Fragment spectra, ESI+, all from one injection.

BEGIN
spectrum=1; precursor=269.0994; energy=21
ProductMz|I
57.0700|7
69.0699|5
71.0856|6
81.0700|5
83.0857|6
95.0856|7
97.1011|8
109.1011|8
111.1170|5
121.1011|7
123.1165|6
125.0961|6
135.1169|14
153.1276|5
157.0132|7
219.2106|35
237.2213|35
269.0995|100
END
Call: Tentative composition C17H17OS+. The call may need more than this one scan. The spectrum may be mixed. RT = 4.8 min

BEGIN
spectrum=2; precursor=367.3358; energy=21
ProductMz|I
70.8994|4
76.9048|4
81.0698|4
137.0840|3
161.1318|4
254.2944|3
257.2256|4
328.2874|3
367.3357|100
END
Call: Tentatively 25-Hydroxycholesterol, CC(CCCC(C)(C)O)C1CCC2C3CC=C4CC(O)CCC4(C)C3CCC12C (C27H46O2, [M+H-2H2O]+). RT = 4.9 min

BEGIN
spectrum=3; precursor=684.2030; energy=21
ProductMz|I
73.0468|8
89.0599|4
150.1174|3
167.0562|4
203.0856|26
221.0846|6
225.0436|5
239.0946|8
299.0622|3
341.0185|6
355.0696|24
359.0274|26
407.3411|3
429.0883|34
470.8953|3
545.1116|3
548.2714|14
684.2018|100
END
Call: Reads as siloxane background ion. Estimated probability 0.95. RT = 4.7 min

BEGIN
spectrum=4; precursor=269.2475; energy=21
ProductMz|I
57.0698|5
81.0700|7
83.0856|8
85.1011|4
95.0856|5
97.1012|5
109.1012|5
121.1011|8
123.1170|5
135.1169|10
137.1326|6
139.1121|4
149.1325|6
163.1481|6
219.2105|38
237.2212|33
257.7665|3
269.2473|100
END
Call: Ion formula C17H33O2+; adduct and structure open. Estimated probability 1.00. RT = 4.8 min.
Peak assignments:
m/z 269.2473 precursor
m/z 237.2212 C16H29O+
m/z 219.2105 C16H27+
m/z 139.1121 C9H15O+
m/z 137.1326 C10H17+
m/z 135.1169 C10H15+
m/z 123.1170 C9H15+
m/z 121.1011 C9H13+
m/z 109.1012 C8H13+
m/z 97.1012 C7H13+
m/z 95.0856 C7H11+
m/z 85.1011 C6H13+
m/z 83.0856 C6H11+
m/z 81.0700 C6H9+
m/z 57.0698 C4H9+

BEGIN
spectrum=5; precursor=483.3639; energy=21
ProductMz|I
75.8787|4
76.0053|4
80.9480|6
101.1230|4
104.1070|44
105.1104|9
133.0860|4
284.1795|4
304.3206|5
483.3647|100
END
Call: Tentatively the lipid LPC O-16:0 (C24H52NO6P, [M+H]+). What was isolated is the M+1 isotope of that ion. Estimated probability 0.64. RT = 4.9 min

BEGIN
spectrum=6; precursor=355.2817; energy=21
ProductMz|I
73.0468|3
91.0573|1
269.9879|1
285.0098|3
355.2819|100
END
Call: Reads as siloxane background ion. Estimated probability 0.95. RT = 4.8 min

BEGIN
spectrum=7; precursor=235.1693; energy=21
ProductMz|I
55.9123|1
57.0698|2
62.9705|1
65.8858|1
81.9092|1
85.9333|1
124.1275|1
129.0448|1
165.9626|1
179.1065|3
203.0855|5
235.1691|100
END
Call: Tentative composition C15H23O2+. RT = 5.0 min

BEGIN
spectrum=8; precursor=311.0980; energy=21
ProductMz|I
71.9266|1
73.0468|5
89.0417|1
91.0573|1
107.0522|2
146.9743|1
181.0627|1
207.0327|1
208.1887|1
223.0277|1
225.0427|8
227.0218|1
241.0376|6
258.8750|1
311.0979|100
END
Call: Reads as siloxane background ion. Estimated probability 0.95. RT = 4.9 min

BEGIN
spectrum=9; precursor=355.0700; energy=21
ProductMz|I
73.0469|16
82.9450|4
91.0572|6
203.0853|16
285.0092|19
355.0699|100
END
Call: Reads as siloxane background ion. Estimated probability 0.95. The spectrum may be mixed. RT = 4.8 min

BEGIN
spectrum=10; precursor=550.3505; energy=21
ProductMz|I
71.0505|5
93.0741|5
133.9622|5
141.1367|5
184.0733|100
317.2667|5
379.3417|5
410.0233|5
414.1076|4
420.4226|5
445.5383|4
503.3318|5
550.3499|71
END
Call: Tentatively the lipid PC 19:1 (C27H52NO8P, [M+H]+). Estimated probability 0.51. RT = 4.8 min.
Peak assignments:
m/z 550.3499 precursor
m/z 184.0733 C5H15NO4P+

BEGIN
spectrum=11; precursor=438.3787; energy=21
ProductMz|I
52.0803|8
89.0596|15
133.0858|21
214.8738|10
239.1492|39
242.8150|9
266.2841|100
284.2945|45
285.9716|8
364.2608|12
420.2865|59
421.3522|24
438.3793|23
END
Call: Tentative composition C23H52NO6+. This scan alone may not settle the call. The spectrum may be mixed. RT = 4.9 min

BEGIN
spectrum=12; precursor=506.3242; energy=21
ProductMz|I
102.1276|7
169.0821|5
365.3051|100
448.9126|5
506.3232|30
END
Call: Tentative composition C25H49NO7P+. Estimated probability 0.81. RT = 4.8 min.
Peak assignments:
m/z 506.3232 precursor
m/z 365.3051 C23H41O3+
m/z 102.1276 C6H16N+

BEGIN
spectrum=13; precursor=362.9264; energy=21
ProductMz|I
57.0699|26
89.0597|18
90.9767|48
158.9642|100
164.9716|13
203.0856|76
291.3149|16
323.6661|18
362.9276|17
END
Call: Likely salt cluster ion: C5H5O10Na6+. Estimated probability 0.86. RT = 5.0 min

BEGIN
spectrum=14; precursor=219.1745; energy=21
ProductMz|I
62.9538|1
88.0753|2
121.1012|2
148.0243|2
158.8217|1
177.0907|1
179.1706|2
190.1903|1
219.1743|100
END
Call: Tentative composition C15H23O+. RT = 4.9 min

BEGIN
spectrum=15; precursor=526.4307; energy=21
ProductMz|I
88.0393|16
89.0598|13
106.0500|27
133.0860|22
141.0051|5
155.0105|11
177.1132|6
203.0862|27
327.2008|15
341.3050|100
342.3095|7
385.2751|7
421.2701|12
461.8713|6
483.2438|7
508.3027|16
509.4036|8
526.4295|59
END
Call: Tentative composition C27H60NO8+. The spectrum may be mixed. RT = 4.8 min

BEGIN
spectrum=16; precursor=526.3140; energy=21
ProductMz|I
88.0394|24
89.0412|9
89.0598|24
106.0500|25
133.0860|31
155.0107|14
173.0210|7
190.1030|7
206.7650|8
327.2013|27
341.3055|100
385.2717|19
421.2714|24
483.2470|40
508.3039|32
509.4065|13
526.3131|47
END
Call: Tentatively the lipid LPS 18:0 (C24H48NO9P, [M+H]+). Estimated probability 0.62. RT = 4.8 min.
Peak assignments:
m/z 526.3131 precursor
m/z 508.3039 C24H47NO8P+
m/z 421.2714 C21H42O6P+
m/z 385.2717 C18H42O6P+
m/z 341.3055 C21H41O3+
m/z 173.0210 C3H10O6P+
m/z 155.0107 C3H8O5P+
m/z 133.0860 C6H13O3+
m/z 106.0500 C3H8NO3+
m/z 89.0598 C4H9O2+
m/z 88.0394 C3H6NO2+

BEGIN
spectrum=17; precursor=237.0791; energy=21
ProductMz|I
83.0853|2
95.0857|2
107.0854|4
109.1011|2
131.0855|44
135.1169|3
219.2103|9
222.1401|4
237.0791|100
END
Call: Formula: undetermined. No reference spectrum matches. The spectrum may be mixed. RT = 4.9 min

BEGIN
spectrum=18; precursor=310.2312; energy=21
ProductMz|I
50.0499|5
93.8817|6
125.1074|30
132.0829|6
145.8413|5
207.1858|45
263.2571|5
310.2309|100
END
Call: Tentatively N,N'-dicyclohexylthiomorpholine-4-carboximidamide, C1CCC(N=C(NC2CCCCC2)N2CCSCC2)CC1 (C17H31N3S, [M+H]+). This scan alone may not settle the call. Estimated probability 0.52. RT = 4.7 min.
Ranked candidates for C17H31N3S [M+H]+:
N,N'-dicyclohexylthiomorpholine-4-carboximidamide, C1CCC(N=C(NC2CCCCC2)N2CCSCC2)CC1 (0.52)
other (0.48)
Peak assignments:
m/z 310.2309 precursor
m/z 207.1858 C13H23N2+
m/z 125.1074 C7H13N2+

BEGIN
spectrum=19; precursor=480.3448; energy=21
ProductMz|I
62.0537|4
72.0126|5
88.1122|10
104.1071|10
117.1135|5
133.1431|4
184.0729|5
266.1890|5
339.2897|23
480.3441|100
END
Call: C24H51NO6P+; most likely C24H50NO6P as [M+H]+. No structure assigned. Estimated probability 0.74. The spectrum may be mixed. RT = 5.0 min.
Peak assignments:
m/z 480.3441 precursor
m/z 339.2897 C21H39O3+
m/z 184.0729 C5H15NO4P+
m/z 104.1071 C5H14NO+
m/z 88.1122 C5H14N+

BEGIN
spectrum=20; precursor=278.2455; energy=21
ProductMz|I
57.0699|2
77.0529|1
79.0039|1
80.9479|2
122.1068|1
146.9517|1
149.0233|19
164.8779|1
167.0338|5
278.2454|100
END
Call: Tentative composition C16H33NNaO+. Another ion of the same compound would help confirm this. RT = 5.0 min

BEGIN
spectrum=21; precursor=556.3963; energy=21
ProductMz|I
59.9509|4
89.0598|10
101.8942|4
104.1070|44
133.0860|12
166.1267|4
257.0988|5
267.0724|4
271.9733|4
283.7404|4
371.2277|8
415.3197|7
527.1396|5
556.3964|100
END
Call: Formula: undetermined. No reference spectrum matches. RT = 4.9 min

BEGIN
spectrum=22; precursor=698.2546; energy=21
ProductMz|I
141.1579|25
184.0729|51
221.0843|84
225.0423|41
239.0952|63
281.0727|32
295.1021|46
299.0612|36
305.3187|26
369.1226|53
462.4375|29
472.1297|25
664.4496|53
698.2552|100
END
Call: Reads as siloxane background ion. This scan alone may not settle the call. Estimated probability 0.93. The spectrum may be mixed. RT = 4.9 min

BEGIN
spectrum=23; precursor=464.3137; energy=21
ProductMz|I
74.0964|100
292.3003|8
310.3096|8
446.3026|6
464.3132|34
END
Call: Ranked ion formulas (unconfirmed): C23H47NO6P+ (score 0.91, explains 83%); C28H43NNaO3+ (score 0.08, explains 78%). Top candidate: [M+H]+ of C23H46NO6P. Under C23H47NO6P+: fragment formulas: 446.3026 C23H45NO5P+, 310.3096 C20H40NO+, 292.3003 C20H38N+, 74.0964 C4H12N+. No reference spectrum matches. The spectrum may be mixed. RT = 5.0 min

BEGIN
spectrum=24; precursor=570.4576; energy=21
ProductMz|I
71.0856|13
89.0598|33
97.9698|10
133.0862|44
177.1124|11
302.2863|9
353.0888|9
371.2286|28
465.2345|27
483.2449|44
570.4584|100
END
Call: C29H64NO9+; most likely C29H60O9 as [M+NH4]+. No structure assigned. RT = 4.8 min

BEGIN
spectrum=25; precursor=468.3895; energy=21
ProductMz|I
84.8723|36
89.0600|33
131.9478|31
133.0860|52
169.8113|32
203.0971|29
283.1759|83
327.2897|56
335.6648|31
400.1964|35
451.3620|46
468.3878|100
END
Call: Tentatively Hexaethylene glycol monododecyl ether, CCCCCCCCCCCCOCCOCCOCCOCCOCCOCCO or a related isomer (C24H50O7, [M+NH4]+). RT = 5.0 min

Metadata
Species: Homo sapiens; human cytomegalovirus
Instrument: Thermo Orbitrap Exploris 240
Strain: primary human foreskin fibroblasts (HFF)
Treatment: HCMV infection with vehicle (water)
Material: cultured primary fibroblast cells
Method: positive mode, reversed phase C18
Time: 72 hours post infection
Sample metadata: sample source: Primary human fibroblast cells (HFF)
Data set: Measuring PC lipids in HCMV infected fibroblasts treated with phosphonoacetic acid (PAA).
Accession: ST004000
